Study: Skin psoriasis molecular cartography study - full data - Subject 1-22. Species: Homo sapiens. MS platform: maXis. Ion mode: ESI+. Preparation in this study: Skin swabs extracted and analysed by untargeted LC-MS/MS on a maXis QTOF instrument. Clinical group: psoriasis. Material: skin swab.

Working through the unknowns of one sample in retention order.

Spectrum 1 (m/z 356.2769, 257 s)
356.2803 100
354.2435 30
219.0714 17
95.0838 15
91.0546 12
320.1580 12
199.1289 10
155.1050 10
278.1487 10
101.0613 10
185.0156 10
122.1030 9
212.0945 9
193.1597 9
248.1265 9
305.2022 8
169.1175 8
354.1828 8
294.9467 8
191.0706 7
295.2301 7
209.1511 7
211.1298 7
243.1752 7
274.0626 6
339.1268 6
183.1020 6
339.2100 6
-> Best ion formula, uncertain: C20H38NO4+. This scan alone may not settle the call.

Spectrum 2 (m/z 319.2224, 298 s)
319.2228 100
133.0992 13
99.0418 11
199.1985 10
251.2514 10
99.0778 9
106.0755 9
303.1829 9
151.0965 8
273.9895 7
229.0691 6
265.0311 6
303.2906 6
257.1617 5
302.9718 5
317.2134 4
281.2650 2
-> Best ion formula, uncertain: C18H32NaO3+. This ion alone may not settle the call.

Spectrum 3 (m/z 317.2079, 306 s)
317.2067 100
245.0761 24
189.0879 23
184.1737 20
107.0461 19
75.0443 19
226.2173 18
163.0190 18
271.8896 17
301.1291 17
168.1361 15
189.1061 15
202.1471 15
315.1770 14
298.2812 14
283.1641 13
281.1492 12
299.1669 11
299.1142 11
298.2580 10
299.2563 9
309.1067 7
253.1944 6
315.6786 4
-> Best ion formula, uncertain: C18H30NaO3+. This ion alone may not settle the call.
